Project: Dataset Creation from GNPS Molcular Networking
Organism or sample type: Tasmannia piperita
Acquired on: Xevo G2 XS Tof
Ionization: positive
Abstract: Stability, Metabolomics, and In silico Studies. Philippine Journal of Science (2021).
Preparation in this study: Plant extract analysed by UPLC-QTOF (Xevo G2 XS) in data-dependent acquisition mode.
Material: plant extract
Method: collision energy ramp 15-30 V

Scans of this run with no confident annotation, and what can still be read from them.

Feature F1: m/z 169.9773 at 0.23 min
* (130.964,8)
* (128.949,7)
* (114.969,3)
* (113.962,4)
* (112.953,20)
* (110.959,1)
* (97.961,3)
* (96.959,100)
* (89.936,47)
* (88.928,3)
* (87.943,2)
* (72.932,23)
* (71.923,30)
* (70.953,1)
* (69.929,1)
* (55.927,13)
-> Likely inorganic or metal-containing ion. (p = 0.80)

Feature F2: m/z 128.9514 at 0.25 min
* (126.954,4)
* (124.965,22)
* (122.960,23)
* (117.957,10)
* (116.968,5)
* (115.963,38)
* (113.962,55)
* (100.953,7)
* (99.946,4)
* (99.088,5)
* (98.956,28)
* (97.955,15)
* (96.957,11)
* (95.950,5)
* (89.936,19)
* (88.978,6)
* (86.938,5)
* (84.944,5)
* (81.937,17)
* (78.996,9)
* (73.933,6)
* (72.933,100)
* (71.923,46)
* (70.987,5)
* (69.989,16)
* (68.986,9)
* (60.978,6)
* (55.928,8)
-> Likely inorganic or metal-containing ion. (p = 0.80)

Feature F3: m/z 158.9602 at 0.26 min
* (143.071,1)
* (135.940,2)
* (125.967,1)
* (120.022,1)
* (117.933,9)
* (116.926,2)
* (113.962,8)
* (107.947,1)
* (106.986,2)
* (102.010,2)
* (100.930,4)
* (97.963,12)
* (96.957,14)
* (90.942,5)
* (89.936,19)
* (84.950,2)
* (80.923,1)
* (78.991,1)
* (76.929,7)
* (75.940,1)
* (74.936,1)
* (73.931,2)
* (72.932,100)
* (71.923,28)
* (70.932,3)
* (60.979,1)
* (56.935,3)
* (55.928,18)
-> Likely inorganic or metal-containing ion. (p = 0.80)

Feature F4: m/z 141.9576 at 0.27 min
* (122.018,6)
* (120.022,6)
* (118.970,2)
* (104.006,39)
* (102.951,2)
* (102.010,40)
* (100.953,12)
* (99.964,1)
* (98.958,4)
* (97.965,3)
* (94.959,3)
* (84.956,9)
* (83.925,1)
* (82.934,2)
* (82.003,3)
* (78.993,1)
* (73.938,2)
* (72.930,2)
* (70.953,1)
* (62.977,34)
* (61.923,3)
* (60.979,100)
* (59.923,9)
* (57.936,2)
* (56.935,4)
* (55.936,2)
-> Likely inorganic or metal-containing ion. (p = 0.80)

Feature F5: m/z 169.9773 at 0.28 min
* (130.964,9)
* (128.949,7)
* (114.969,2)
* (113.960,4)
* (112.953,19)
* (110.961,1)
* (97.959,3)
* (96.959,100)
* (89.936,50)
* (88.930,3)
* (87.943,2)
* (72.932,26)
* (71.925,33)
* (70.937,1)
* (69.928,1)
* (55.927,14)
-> Likely inorganic or metal-containing ion. (p = 0.80)

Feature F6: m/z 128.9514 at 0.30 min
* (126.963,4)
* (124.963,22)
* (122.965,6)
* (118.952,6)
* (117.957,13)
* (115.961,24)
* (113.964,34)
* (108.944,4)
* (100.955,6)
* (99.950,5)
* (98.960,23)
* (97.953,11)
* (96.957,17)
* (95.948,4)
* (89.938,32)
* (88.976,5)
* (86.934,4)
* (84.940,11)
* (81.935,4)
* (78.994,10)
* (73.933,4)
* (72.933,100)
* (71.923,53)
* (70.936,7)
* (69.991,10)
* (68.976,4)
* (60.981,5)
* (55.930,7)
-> Likely inorganic or metal-containing ion. (p = 0.80)

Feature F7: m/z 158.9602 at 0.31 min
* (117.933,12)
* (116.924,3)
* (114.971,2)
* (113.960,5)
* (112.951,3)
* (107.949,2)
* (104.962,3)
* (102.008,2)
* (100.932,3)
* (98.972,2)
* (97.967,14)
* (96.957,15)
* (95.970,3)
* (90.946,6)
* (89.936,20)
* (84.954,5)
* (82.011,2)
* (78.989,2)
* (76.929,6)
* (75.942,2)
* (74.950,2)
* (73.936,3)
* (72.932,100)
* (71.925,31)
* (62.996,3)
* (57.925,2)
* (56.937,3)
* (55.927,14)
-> Likely inorganic or metal-containing ion. (p = 0.80)

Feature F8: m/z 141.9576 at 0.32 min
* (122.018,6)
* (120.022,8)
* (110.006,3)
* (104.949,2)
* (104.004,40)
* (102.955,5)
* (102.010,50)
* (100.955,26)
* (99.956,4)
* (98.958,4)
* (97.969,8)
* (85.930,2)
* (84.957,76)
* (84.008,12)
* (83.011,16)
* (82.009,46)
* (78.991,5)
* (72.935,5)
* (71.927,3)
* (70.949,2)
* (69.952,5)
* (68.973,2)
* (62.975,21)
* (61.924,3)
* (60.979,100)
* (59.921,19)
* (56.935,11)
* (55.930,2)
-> Likely inorganic or metal-containing ion. This scan alone may not settle the call. (p = 0.78)

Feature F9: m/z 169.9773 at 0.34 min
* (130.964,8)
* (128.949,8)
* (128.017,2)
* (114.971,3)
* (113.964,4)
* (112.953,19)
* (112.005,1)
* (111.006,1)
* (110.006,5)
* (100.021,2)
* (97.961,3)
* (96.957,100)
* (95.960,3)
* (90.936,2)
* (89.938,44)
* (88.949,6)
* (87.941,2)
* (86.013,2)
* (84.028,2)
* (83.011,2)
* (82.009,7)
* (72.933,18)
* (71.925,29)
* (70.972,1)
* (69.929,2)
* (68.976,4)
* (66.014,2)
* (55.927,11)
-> Likely inorganic or metal-containing ion. (p = 0.80)

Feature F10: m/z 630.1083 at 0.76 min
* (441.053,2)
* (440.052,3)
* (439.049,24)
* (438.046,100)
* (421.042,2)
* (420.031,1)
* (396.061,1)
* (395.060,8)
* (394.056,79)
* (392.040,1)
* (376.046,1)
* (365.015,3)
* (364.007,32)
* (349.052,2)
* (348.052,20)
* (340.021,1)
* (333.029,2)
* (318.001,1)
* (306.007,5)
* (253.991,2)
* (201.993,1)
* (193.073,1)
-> Tentative formulas, best first: C28H24NO16+ (98% of fragment height). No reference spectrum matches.

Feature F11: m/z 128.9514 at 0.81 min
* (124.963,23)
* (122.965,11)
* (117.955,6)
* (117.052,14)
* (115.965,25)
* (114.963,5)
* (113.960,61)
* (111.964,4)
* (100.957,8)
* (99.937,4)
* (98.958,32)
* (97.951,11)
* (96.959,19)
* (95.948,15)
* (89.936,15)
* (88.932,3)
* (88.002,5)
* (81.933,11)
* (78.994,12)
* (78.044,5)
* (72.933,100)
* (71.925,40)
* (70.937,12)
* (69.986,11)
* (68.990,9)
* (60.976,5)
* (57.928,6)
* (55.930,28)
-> Likely inorganic or metal-containing ion. (p = 0.80)

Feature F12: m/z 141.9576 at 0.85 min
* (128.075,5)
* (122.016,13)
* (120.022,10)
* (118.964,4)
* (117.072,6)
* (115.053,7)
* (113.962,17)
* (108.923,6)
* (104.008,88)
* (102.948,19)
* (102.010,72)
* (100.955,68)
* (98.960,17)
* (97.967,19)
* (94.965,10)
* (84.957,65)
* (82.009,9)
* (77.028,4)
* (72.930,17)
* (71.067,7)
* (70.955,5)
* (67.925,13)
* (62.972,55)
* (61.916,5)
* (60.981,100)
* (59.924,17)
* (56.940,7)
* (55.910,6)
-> Likely inorganic or metal-containing ion. (p = 0.80)

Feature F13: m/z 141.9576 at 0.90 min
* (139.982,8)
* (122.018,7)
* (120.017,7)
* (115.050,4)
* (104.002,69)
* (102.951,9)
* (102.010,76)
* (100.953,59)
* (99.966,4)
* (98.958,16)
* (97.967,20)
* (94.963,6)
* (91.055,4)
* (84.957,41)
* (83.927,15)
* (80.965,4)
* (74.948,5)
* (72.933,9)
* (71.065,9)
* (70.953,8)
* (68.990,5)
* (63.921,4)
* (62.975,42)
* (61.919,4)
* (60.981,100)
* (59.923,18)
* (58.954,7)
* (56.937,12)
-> Likely inorganic or metal-containing ion. (p = 0.80)

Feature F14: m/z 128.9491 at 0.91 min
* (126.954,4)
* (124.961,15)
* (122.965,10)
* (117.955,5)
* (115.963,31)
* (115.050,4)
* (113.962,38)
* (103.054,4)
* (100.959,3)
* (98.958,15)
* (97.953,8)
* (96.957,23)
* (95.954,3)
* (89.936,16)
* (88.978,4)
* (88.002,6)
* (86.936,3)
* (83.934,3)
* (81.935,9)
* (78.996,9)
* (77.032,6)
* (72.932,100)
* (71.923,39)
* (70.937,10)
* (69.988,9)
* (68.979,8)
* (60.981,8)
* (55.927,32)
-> Likely inorganic or metal-containing ion. (p = 0.80)

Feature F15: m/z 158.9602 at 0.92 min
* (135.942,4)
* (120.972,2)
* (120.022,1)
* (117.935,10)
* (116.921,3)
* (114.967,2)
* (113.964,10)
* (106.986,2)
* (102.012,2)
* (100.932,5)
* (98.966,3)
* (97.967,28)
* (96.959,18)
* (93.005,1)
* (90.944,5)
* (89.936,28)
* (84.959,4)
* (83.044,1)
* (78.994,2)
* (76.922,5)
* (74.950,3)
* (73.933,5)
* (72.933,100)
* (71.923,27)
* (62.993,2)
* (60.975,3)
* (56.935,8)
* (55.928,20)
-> Likely inorganic or metal-containing ion. (p = 0.80)
